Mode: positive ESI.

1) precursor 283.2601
vs, > 50 %: 93.0697 [C7H9+]	107.0842 [C8H11+]	121.0996 [C9H13+]	135.1144 [C10H15+] | s, 20–50 %: 95.0847 [C7H11+]	97.0627 [C6H9O+]	97.1003 [C7H13+]	109.0989 [C8H13+]	139.1111 [C9H15O+]	149.1310 [C11H17+]
Best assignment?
C18H35O2+; most likely C18H34O2 as [M+H]+. No structure assigned. RT = 426 s

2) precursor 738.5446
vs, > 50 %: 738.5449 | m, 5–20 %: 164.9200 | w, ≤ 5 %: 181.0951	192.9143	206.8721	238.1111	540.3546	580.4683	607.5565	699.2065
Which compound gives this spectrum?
Ion formula probably C42H77NO7P+. This scan alone may not settle the call. RT = 572 s

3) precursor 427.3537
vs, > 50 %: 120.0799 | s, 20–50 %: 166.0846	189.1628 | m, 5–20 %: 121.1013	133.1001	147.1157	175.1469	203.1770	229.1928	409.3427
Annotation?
Precursor loses H2O to 409.3427. Candidate ion formulas, none certain: C24H47N2O4+ 0.67. The first would be C24H46N2O4 as [M+H]+. Assuming C24H47N2O4+: peaks explained: 409.3427 C24H45N2O3+, 229.1928 C17H25+, 203.1770 C15H23+, 189.1628 C14H21+, 175.1469 C13H19+, 166.0846 C9H12NO2+, 147.1157 C11H15+, 133.1001 C10H13+, 121.1013 C9H13+, 120.0799 C8H10N+. RT = 497 s

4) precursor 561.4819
vs, > 50 %: 561.4812 [precursor] | m, 5–20 %: 95.0851 [C7H11+]	109.1001 [C8H13+]	293.2436 [C19H33O2+]	307.2589 [C20H35O2+]	321.2755 [C21H37O2+]	419.3826 [C28H51O2+]	433.3986 [C29H53O2+]	449.3567 [C28H49O4+]	543.4709 [C36H63O3+ loss of H2O]
What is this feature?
The ion is C36H65O4+. This scan alone may not settle the call. RT = 405 s

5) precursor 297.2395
vs, > 50 %: 183.1356 [C11H19O2+] | s, 20–50 %: 93.0687 [C7H9+]	95.0861 [C7H11+]	109.0987	135.1138	153.1295 | m, 5–20 %: 91.0538 [C7H7+]	107.0862 [C8H11+]	121.0996 [C9H13+]	184.1399
Which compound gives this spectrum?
Ion formula probably C18H33O3+. RT = 420 s

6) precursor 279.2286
vs, > 50 %: 95.0849 [C7H11+]	107.0839 [C8H11+] | s, 20–50 %: 93.0692 [C7H9+]	105.0689 [C8H9+]	109.0996 [C8H13+]	121.1003 [C9H13+]	131.0839 [C10H11+]	135.1154 [C10H15+]	145.0992 [C11H13+]	159.1140
Annotation?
The ion is C18H31O2+. This scan alone may not settle the call. RT = 382 s

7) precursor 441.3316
vs, > 50 %: 155.0090	159.1142 [C12H15+]	175.1131	175.1463 [C13H19+]	187.1445	189.1615 [C14H21+]	201.1613 [C15H21+] | s, 20–50 %: 147.1158 [C11H15+]	215.1766 [C16H23+]	439.3561
Best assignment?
Ion formula probably C29H45O3+. RT = 379 s

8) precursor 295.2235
vs, > 50 %: 93.0695 [C7H9+]	151.1098 [C10H15O+] | s, 20–50 %: 91.0533 [C7H7+]	95.0851 [C7H11+]	105.0675 [C8H9+]	107.0842 [C8H11+]	119.0846 [C9H11+]	133.0990 [C10H13+]	153.1237	179.1408 [C12H19O+]
What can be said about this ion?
C18H31O3+; most likely C18H30O3 as [M+H]+. No structure assigned. This scan alone may not settle the call. RT = 398 s

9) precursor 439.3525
vs, > 50 %: 145.0995 [C11H13+]	149.1301 [C11H17+]	159.1143 [C12H15+]	161.1309 [C12H17+]	189.1609 [C14H21+]	201.1614 [C15H21+]	421.3417 [C30H45O+ loss of H2O] | s, 20–50 %: 133.0990 [C10H13+]	147.1156 [C11H15+]	175.1459 [C13H19+]
Annotation?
The ion is C30H47O2+. This scan alone may not settle the call. RT = 389 s

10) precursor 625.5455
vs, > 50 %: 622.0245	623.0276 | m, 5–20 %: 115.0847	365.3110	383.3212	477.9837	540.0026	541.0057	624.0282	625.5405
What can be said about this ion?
The ion is C37H73N2O5+. Much of the strong signal is not assigned to this ion. RT = 538 s

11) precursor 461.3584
vs, > 50 %: 119.0852 [C9H11+]	121.1014 [C9H13+]	147.1153 [C11H15+]	159.1159 [C12H15+]	173.1308 [C13H17+]	177.1608	187.1463 [C14H19+]	189.1610 [C14H21+]	199.1466 [C15H19+]	201.1638 [C15H21+]
Identity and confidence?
Ion formula probably C29H49O4+. RT = 370 s

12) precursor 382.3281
vs, > 50 %: 118.0852 [C5H12NO2+] | s, 20–50 %: 95.0845 [C7H11+]	121.1003 [C9H13+] | m, 5–20 %: 83.0930	93.0696 [C7H9+]	107.0858 [C8H11+]	109.1024 [C8H13+]	119.0872	140.0684 [C7H10NO2+]	201.1652 [C15H21+]
Annotation?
C23H44NO3+; most likely C23H43NO3 as [M+H]+. No structure assigned. RT = 489 s

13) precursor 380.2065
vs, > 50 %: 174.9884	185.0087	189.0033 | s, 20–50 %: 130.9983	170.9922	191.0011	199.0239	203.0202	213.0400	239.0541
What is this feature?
Likely metal adduct ion. RT = 505 s

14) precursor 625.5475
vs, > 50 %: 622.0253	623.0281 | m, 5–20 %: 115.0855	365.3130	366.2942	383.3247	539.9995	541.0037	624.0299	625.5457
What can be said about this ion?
The ion is C37H73N2O5+. Much of the strong signal is not assigned to this ion. RT = 542 s

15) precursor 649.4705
vs, > 50 %: 649.4698 [precursor] | m, 5–20 %: 145.0575 [C3H10N2NaO3+]	164.9212	237.2202	264.8409	334.2428	421.2685 [C21H38N2NaO5+]	562.4431	563.4448 [C33H59N2O5+ loss of C2H7NaO2]	631.4658 [C35H64N2NaO6+ loss of H2O]
What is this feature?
C35H66N2NaO7+; most likely C35H66N2O7 as [M+Na]+. No structure assigned. This scan alone may not settle the call. RT = 579 s.
Ranked candidates for C35H66N2O7 [M+Na]+: CCCCCCCCCCCCCCC(=O)OC(CCCCCCC)CCCCCCC(=O)NCC(=O)NC(CO)C(=O)O, p=0.07; CC(C)CCCCCCCCCCCC(=O)OC(CCCCCCCCCC(C)C)CC(=O)NCC(=O)NC(CO)C(=O)O (in silico), p=0.06; NAGlySer 14:0/16:0, CCCCCCCCCCCCCC(=O)OC(CCCCCCCC)CCCCCCC(=O)NCC(=O)NC(CO)C(=O)O, p=0.05; CC(C)CCCCCCCCCCC(=O)OC(CCCCCCCCCCC(C)C)CC(=O)NCC(=O)NC(CO)C(=O)O (in silico), p=0.04; something else, p=0.78

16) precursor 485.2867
vs, > 50 %: 313.2704 [C19H37O3+] | m, 5–20 %: 98.9817	155.0087 [C3H8O5P+]	224.0891	239.2382 [C16H31O+]	314.2756	320.3308	369.3015 | w, ≤ 5 %: 227.1830	292.1566
Identity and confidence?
Probably LPG 16:0, C22H45O9P, as [M+H]+. RT = 410 s

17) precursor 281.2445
vs, > 50 %: 95.0841 [C7H11+]	105.0690 [C8H9+]	107.0860 [C8H11+]	109.0997 [C8H13+]	119.0844 [C9H11+]	133.0992 [C10H13+] | s, 20–50 %: 121.1008 [C9H13+]	135.1145 [C10H15+]	147.1142	161.1301
Best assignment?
The ion is C18H33O2+. This scan alone may not settle the call. RT = 405 s

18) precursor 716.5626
vs, > 50 %: 264.2665 [C18H34N+] | s, 20–50 %: 252.2667 [C17H34N+] | m, 5–20 %: 265.2700	282.2778 [C18H36NO+]	506.4901 [C33H64NO2+]	518.4889 [C34H64NO2+]	519.4941	536.4980 [C34H66NO3+] | w, ≤ 5 %: 520.5014 [C34H66NO2+]
Annotation?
Probably HexCer 34:1;O3, C40H77NO9, as [M+H]+. RT = 571 s

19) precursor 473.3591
vs, > 50 %: 473.3564 [precursor] | s, 20–50 %: 147.1158 [C11H15+]	177.1602	189.1607 [C14H21+] | m, 5–20 %: 161.1308 [C12H17+]	173.1307 [C13H17+]	175.1451	187.1458 [C14H19+]	231.1714 [C16H23O+]	455.3478 [C30H47O3+ loss of H2O]
Identity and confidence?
The ion is C30H49O4+. RT = 357 s

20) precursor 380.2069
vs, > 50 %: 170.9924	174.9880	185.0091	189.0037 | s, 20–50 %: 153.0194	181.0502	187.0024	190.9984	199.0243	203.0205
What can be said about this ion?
Likely metal adduct ion. RT = 506 s

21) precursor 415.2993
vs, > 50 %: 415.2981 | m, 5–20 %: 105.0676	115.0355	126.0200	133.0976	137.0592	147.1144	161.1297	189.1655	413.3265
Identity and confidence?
Ion formula probably C21H44NaO6+. This scan alone may not settle the call. RT = 396 s

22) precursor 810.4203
vs, > 50 %: 205.1923 [C15H25+]	439.3519 [C30H47O2+] | s, 20–50 %: 189.1619 [C14H21+]	191.1772 [C14H23+]	201.1616 [C15H21+]	203.1766 [C15H23+]	247.1671 [C16H23O2+]	261.1813 [C17H25O2+]	393.3469 [C29H45+]	440.3549
What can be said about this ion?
Ion formula probably C41H64NO15+. RT = 370 s

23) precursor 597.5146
vs, > 50 %: 115.0867 [C5H11N2O+] | s, 20–50 %: 116.0694 [C5H10NO2+]	338.2658 [C20H36NO3+]	351.2951 [C21H39N2O2+]	355.2936 [C20H39N2O3+]	597.5145 [precursor] | m, 5–20 %: 237.2225 [C16H29O+]	333.2861	352.2830 [C21H38NO3+]	369.3069 [C21H41N2O3+]
What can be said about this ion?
[M+H]+ of C35H68N2O5; a weak lead is 5-amino-2-(9-undecanoyloxynonadecanoylamino)pentanoic acid, CCCCCCCCCCC(=O)OC(CCCCCCCCCC)CCCCCCCC(=O)NC(CCCN)C(=O)O or something close to it. Likely class: Carboxylic acids and derivatives. RT = 516 s

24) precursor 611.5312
vs, > 50 %: 115.0852 [C5H11N2O+]	351.2971 [C21H39N2O2+]	369.3103 [C21H41N2O3+]	611.5292 [precursor] | s, 20–50 %: 352.2848 [C21H38NO3+]	357.3064 [C20H41N2O3+] | m, 5–20 %: 334.2975	353.2817 [C20H37N2O3+]	370.3005	387.3281
What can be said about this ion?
C36H71N2O5+; most likely C36H70N2O5 as [M+H]+. No structure assigned. RT = 524 s.
Ranked candidates for C36H70N2O5 [M+H]+: CCCCCCCCCCCCCC(CC(=O)NC(CCCN)C(=O)O)OC(=O)CCCCCCCCCCCC(C)C (in silico), p=0.08; CCCCCCCCCCCCCCC(=O)OC(CCCCCCCCCCCCC)CC(=O)NC(CCCN)C(=O)O (in silico), p=0.03; CC(C)CCCCCCCCCCCC(=O)OC(CCCCCCCCCCC(C)C)CC(=O)NC(CCCN)C(=O)O (in silico), p=0.03; something else, p=0.86

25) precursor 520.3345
vs, > 50 %: 184.0712 [C5H15NO4P+] | m, 5–20 %: 104.1046 [C5H14NO+]	147.1151 [C11H15+]	479.3093 [C24H48O7P+ loss of C2H3N]	520.3373 [precursor] | w, ≤ 5 %: 150.0552 [C8H8NO2+]	258.1032	443.2609	517.3215	517.3756
What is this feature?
Tentatively the lipid LPC 18:2 (C26H50NO7P, [M+H]+). RT = 381 s

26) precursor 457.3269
vs, > 50 %: 149.0941 [C10H13O+]	175.1460 [C13H19+]	185.1311 [C14H17+]	187.1450	231.1367 [C15H19O2+]	233.1513 [C15H21O2+] | s, 20–50 %: 147.1153 [C11H15+]	161.1304 [C12H17+]	189.1615 [C14H21+]	199.1461 [C15H19+]
Annotation?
C29H45O4+; most likely C29H44O4 as [M+H]+. No structure assigned. RT = 382 s.
Ranked candidates for C29H44O4 [M+H]+: 30-Norhederagenin, C=C1CCC2(C(=O)O)CCC3(C)C(=CCC4C5(C)CCC(O)C(C)(CO)C5CCC43C)C2C1, p=0.11; CC(C)=CCCC1=C2C(CC3(C)C2CC(O)C2C4(C)CCC(O)C(C)C4CCC23C)OC1=O, p=0.04; something else, p=0.85

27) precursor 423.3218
vs, > 50 %: 133.1003 [C10H13+]	147.1149 [C11H15+]	163.1455 [C12H19+]	173.1315 [C13H17+]	187.1470 [C14H19+]	201.1603	381.2741 [C26H37O2+ loss of C3H6] | s, 20–50 %: 171.1152 [C13H15+]	185.1294	189.1597
Which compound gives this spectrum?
Ion formula probably C29H43O2+. Another ion of the same compound would help confirm this. RT = 363 s

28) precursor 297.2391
vs, > 50 %: 93.0691 [C7H9+]	107.0845 [C8H11+]	121.0995 [C9H13+]	135.1151 [C10H15+] | s, 20–50 %: 91.0535 [C7H7+]	95.0847 [C7H11+]	109.1000 [C8H13+]	149.1308 [C11H17+] | m, 5–20 %: 81.0691 [C6H9+]	97.0635 [C6H9O+]
Identity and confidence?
Tentatively the lipid FA 18:2;O (C18H32O3, [M+H]+). RT = 434 s

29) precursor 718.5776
vs, > 50 %: 538.5153 [C34H68NO3+] | s, 20–50 %: 284.2924 [C18H38NO+]	520.5050 [C34H66NO2+]	539.5182	556.5249 [C34H70NO4+] | m, 5–20 %: 264.2666 [C18H34N+]	266.2816 [C18H36N+]	282.2766 [C18H36NO+]	300.2865 [C18H38NO2+]	557.5278
Best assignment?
Probably HexCer 34:0;O3, C40H79NO9, as [M+H]+. RT = 561 s

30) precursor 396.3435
vs, > 50 %: 86.0964 [C5H12N+]	132.1006 [C6H14NO2+] | m, 5–20 %: 79.0549 [C6H7+]	93.0691 [C7H9+]	95.0860 [C7H11+]	109.1000 [C8H13+]	121.0993 [C9H13+]	133.1062	135.1153 [C10H15+]	394.3299
What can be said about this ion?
Probably FA 18:1 amide of leucine, C24H45NO3, as [M+H]+. RT = 499 s

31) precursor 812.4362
vs, > 50 %: 439.3507 [C30H47O2+] | s, 20–50 %: 191.1785 [C14H23+]	201.1608 [C15H21+]	203.1770 [C15H23+]	205.1932 [C15H25+]	247.1679 [C16H23O2+]	349.1953	440.3543 | m, 5–20 %: 189.1620 [C14H21+]	261.1845 [C17H25O2+]
What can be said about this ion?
C41H66NO15+; most likely C41H62O15 as [M+NH4]+. No structure assigned. RT = 366 s.
Ranked candidates for C41H62O15 [M+NH4]+: Betavulgaroside IV, CC1(C)CCC2(C(=O)O)CCC3(C)C(=CCC4C5(C)CCC(OC6OC(C(=O)O)C(O)C(OC(OCC(=O)O)C(O)C(=O)O)C6O)C(C)(C)C5CCC43C)C2C1, p=0.48; CC1C(OC2OC(C(=O)O)C(O)C(O)C2OC2OC(C(=O)O)C(O)C(O)C2O)CCC2(C)C1CCC1(C)C2CC=C2C3CC(C)(C(=O)O)CCC3(C)CCC21C, p=0.09; something else, p=0.43

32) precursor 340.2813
vs, > 50 %: 140.0697 [C7H10NO2+]	340.2808 [precursor] | s, 20–50 %: 128.0688 [C6H10NO2+]	212.2347 [C14H30N+] | m, 5–20 %: 110.0592 [C6H8NO+]	111.0428 [C6H7O2+]	112.0760 [C6H10NO+]	141.0722	262.2505 [C18H32N+ loss of C2H6O3]	322.2728 [C20H36NO2+ loss of H2O]
Identity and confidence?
Ion formula probably C20H38NO3+. This scan alone may not settle the call. RT = 465 s

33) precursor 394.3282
vs, > 50 %: 86.0966 [C5H12N+]	132.1002 [C6H14NO2+] | m, 5–20 %: 81.0687 [C6H9+]	95.0845 [C7H11+]	161.1335 [C12H17+]	185.0077	236.1460	245.2264 [C18H29+]	250.1625	335.1552
Identity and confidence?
Tentatively the lipid FA 18:2 amide of leucine (C24H43NO3, [M+H]+). RT = 480 s

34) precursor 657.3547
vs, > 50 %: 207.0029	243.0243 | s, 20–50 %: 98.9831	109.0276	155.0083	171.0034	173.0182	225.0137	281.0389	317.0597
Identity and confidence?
Candidate ion formulas, none certain: C35H54NaO10+ 0.14; C37H54O8P+ 0.10. RT = 418 s

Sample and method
Sample origin: Mus musculus
Acquired on: impact
Health: healthy
Extract: methanol-water (1:1)
Material: caecum tissue
Method: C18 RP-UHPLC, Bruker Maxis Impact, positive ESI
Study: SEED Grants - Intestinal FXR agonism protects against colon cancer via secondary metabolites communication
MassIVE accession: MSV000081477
